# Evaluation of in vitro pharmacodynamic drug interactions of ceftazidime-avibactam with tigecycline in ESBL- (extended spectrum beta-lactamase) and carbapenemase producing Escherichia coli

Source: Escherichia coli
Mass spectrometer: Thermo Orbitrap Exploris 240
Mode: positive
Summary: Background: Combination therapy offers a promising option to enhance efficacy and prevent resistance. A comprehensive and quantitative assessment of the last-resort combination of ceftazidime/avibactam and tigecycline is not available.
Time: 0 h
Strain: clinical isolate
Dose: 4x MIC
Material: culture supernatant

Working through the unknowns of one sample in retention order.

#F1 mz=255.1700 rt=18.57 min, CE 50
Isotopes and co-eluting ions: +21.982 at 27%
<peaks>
70.0651 : 63 <C4H8N+>
78.2422 : 31
86.0967 : 100 <C5H12N+>
228.4034 : 54
228.4325 : 46
255.1665 : 27
</peaks>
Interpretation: Best ion formula, uncertain: C13H23N2O3+.

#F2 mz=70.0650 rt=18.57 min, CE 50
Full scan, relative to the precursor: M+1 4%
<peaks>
41.0385 : 1 <C3H5+>
43.0541 : 1 <C3H7+>
68.0494 : 1
70.0651 : 100 <C4H8N+ (precursor)>
</peaks>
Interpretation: The ion is C4H8N+.

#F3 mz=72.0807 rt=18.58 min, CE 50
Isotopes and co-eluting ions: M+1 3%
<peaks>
44.0495 : 2
55.0542 : 90 <C4H7+>
57.0572 : 14
72.0807 : 100 <C4H10N+ (precursor)>
</peaks>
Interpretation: The ion is C4H10N+. Possibly formed in the source.

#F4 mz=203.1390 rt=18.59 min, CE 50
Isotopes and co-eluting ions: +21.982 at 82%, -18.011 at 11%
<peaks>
84.0811 : 23 <C5H10N+>
86.0966 : 100 <C5H12N+>
90.0862 : 19
112.0756 : 23 <C6H10NO+>
</peaks>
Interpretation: Likely formula C9H18N2O3 ([M+H]+, ion C9H19N2O3+).
Candidates for C9H18N2O3 [M+H]+, with the chance of each: Leu-ala, CC(C)CC(N)C(=O)NC(C)C(=O)O, p=0.10; Ala-Leu, CC(C)CC(NC(=O)C(C)N)C(=O)O, p=0.04; none of these, p=0.86

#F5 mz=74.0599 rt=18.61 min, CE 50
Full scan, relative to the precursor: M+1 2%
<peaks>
40.7451 : 3
46.0651 : 12 <C2H8N+>
48.7465 : 3
56.0494 : 81 <C3H6N+>
57.0335 : 39 <C3H5O+>
57.0700 : 4
70.5084 : 3
74.0600 : 100 <C3H8NO+ (precursor)>
</peaks>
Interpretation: Likely formula C3H7NO ([M+H]+, ion C3H8NO+).
Candidates for C3H7NO [M+H]+, with the chance of each: Aminoacetone, CC(=O)CN, p=0.39; Propanamide, CCC(N)=O, p=0.09; 2-aminoprop-2-en-1-ol, C=C(N)CO, p=0.03; none of these, p=0.49

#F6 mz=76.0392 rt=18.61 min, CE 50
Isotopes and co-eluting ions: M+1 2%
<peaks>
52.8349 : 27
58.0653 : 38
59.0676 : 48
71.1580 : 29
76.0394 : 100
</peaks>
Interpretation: Best ion formula, uncertain: C2H6NO2+.

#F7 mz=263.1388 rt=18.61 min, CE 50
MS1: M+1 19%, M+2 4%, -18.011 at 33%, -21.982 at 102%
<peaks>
50.8527 : 5
56.0491 : 5 <C3H6N+>
61.6511 : 5
62.4671 : 4
63.8678 : 5
70.0651 : 100 <C4H8N+>
86.0964 : 9 <C5H12N+>
228.4079 : 30
228.4389 : 9
</peaks>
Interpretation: Best ion formula, uncertain: C14H19N2O3+.

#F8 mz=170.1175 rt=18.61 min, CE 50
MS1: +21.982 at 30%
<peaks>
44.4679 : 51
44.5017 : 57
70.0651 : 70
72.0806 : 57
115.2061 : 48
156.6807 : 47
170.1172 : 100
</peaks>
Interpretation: Likely formula C9H15NO2 ([M+H]+, ion C9H16NO2+).

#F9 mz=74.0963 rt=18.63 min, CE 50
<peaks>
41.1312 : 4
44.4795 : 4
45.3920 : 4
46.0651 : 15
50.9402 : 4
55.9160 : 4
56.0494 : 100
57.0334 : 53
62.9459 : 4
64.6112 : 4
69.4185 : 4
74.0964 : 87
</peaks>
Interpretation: The ion is C4H12N+. This scan alone may not settle the call. The spectrum may be mixed.

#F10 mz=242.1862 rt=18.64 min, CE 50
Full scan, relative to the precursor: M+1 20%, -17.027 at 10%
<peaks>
55.0160 : 13
67.0541 : 12 <C5H7+>
69.0697 : 17 <C5H9+>
72.0804 : 13 <C4H10N+>
84.0807 : 57 <C5H10N+>
85.0397 : 28 <C3H5N2O+>
86.0963 : 62 <C5H12N+>
86.8999 : 12
93.9177 : 12
96.0805 : 16 <C6H10N+>
112.0760 : 24 <C6H10NO+>
113.1074 : 20 <C6H13N2+>
136.0056 : 14
141.1022 : 32 <C7H13N2O+>
197.1659 : 33
225.1608 : 100
242.1874 : 26 <C12H24N3O2+ (precursor)>
</peaks>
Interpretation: Likely formula C12H23N3O2 ([M+H]+, ion C12H24N3O2+).
Candidates for C12H23N3O2 [M+H]+, with the chance of each: 3-(4-aminobutyl)-6-(2-methylpropyl)piperazine-2,5-dione, CC(C)CC1NC(=O)C(CCCCN)NC1=O, p=0.34; 3-(4-aminobutyl)-6-[(2S)-butan-2-yl]piperazine-2,5-dione, CCC(C)C1NC(=O)C(CCCCN)NC1=O (in silico), p=0.12; none of these, p=0.54

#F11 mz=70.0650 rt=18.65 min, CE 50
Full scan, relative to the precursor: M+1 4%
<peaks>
41.0385 : 1 <C3H5+>
43.0542 : 1 <C3H7+>
68.0494 : 1
70.0651 : 100 <C4H8N+ (precursor)>
</peaks>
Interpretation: The ion is C4H8N+.

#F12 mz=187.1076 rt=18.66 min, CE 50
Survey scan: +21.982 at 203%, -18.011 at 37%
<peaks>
70.0653 : 100 <C4H8N+>
78.8152 : 15
</peaks>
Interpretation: Likely formula C8H14N2O3 ([M+H]+, ion C8H15N2O3+). This scan alone may not settle the call.

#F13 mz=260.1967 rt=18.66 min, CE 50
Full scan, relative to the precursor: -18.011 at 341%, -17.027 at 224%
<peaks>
84.0809 : 100 <C5H10N+>
86.0966 : 32 <C5H12N+>
133.8853 : 16
168.1203 : 17
</peaks>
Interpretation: [M+H]+ of C12H25N3O3; probably H-Lys-Leu-OH, CC(C)CC(NC(=O)C(N)CCCCN)C(=O)O or a near isomer. Likely class: Carboxylic acids and derivatives.
Candidates for C12H25N3O3 [M+H]+, with the chance of each: H-Lys-Leu-OH, CC(C)CC(NC(=O)C(N)CCCCN)C(=O)O, p=0.29; none of these, p=0.71

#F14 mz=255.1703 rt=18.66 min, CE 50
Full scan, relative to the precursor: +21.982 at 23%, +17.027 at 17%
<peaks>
70.0652 : 44 <C4H8N+>
79.9120 : 32
86.0965 : 100 <C5H12N+>
132.8698 : 33
168.8691 : 42
218.0757 : 30
</peaks>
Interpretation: Likely formula C13H22N2O3 ([M+H]+, ion C13H23N2O3+). This scan alone may not settle the call.

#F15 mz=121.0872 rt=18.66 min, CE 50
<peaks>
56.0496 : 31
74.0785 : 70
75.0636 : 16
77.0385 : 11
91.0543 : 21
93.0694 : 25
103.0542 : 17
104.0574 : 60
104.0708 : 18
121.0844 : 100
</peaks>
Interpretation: Low-mass fragments fit 93.0694 C7H9+, 91.0543 C7H7+, 77.0385 C6H5+, 56.0496 C3H6N+. Possible markers: 91.0543 (benzyl or tropylium). The spectrum may be mixed.
